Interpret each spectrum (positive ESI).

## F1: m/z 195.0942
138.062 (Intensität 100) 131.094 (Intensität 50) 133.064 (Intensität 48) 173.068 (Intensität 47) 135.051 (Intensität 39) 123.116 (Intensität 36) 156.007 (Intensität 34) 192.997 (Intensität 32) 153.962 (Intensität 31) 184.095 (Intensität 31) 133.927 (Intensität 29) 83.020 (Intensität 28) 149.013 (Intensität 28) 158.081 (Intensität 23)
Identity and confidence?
Formula: undetermined. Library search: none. It comes off at 285 s.

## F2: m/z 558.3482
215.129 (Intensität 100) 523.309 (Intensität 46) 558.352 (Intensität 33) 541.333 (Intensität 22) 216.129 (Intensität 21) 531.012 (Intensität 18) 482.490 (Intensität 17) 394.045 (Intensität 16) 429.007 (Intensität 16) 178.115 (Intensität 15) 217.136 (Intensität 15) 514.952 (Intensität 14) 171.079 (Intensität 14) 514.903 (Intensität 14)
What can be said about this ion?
Precursor loses H2O + NH3 to 523.309. Formula: undetermined. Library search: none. It comes off at 287 s.

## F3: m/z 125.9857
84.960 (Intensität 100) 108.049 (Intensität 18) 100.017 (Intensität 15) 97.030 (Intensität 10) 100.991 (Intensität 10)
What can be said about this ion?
Reads as inorganic or metal-containing ion. This scan alone may not settle the call. It comes off at 287 s.

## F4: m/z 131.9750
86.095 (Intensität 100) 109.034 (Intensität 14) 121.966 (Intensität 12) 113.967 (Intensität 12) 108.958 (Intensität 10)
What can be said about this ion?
Reads as iron adduct ion (FeC2H6NO2+). This scan alone may not settle the call. It comes off at 307 s.

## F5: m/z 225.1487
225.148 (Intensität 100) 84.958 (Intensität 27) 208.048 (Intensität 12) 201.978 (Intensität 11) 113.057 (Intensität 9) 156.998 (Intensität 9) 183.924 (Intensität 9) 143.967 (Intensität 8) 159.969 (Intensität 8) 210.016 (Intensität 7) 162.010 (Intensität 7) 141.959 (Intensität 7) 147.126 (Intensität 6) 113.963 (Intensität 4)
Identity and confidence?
Tentative composition C13H21O3+. This scan alone may not settle the call. It comes off at 340 s.

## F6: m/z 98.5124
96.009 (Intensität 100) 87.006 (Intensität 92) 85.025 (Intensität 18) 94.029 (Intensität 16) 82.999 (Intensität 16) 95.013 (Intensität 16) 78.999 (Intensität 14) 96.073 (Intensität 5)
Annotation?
Formula: undetermined. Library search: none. It comes off at 348 s.

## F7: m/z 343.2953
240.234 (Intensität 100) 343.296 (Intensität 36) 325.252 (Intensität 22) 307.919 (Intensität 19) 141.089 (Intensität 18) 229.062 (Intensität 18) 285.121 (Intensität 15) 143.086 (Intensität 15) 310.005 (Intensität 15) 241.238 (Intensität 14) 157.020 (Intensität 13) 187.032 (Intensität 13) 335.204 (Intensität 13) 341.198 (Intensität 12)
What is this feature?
Tentative composition C19H39N2O3+. It comes off at 361 s.

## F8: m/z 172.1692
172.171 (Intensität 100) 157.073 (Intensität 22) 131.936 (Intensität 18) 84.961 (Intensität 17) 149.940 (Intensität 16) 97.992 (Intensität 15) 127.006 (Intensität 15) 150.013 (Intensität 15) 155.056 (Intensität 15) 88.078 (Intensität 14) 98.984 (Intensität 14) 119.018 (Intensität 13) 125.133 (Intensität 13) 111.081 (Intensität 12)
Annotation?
Tentative composition C10H22NO+. This scan alone may not settle the call. Some main peaks are unassigned, so the spectrum may be mixed. It comes off at 367 s.

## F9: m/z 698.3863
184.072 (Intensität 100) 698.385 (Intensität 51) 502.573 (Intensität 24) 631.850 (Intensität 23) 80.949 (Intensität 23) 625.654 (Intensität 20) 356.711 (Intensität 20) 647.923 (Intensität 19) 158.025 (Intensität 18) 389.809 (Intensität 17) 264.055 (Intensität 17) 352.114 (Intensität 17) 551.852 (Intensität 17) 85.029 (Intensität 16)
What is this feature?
Formula: undetermined. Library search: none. It comes off at 394 s.

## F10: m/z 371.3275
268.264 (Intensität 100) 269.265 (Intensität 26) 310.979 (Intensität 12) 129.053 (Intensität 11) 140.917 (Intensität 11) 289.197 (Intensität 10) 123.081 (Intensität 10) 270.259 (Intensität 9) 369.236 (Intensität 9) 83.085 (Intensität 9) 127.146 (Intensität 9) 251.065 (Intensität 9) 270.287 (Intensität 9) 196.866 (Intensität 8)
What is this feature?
Tentative composition C21H43N2O3+. It comes off at 413 s.
Assigned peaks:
268.264 C17H34NO+
83.085 C6H11+

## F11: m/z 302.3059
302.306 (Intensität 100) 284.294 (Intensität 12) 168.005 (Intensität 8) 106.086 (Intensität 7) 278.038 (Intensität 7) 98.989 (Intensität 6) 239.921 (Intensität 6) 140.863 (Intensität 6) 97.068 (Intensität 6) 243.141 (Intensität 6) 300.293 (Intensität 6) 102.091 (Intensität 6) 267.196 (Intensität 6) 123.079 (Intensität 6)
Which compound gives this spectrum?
Ion formula C18H40NO2+; adduct and structure open. It comes off at 413 s.

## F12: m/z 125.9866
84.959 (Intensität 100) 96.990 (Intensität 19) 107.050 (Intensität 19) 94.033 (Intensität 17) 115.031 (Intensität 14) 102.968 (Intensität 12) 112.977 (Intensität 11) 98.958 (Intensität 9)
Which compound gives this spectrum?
Reads as inorganic or metal-containing ion. This scan alone may not settle the call. It comes off at 434 s.

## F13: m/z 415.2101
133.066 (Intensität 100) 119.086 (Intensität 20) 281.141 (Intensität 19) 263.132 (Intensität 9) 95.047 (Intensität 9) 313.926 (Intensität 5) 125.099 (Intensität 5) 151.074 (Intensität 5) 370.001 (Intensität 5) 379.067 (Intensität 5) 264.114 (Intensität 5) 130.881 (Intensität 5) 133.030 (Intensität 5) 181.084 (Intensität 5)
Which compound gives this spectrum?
Tentative composition C24H31O6+. This scan alone may not settle the call. It comes off at 437 s.

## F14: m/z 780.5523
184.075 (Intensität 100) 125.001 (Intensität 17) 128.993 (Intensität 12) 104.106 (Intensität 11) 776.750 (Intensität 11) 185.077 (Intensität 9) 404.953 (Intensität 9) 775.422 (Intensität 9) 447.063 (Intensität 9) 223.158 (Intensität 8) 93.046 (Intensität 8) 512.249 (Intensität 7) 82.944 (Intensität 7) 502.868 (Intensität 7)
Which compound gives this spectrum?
Likely formula C44H78NO8P ([M+H]+, ion C44H79NO8P+). Class: Glycerophospholipids. It comes off at 445 s.
Assigned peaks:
184.075 C12H10NO+
125.001 C2H6O4P+

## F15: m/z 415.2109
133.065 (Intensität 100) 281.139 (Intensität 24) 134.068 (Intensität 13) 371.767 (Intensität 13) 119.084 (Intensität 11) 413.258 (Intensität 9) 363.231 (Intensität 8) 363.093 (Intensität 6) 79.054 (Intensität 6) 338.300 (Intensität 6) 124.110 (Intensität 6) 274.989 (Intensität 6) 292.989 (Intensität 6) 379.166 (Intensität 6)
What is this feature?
Tentative composition C24H31O6+. It comes off at 458 s.
Assigned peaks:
281.139 C15H21O5+
133.065 C9H9O+
79.054 C6H7+

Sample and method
MS platform: maXis 4G
Study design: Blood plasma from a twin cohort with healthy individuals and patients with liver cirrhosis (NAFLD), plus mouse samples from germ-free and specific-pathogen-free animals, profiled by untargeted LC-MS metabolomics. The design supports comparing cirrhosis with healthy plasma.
Sample: run type: blank
Dataset: Nobel twin study blood plasma
Accession: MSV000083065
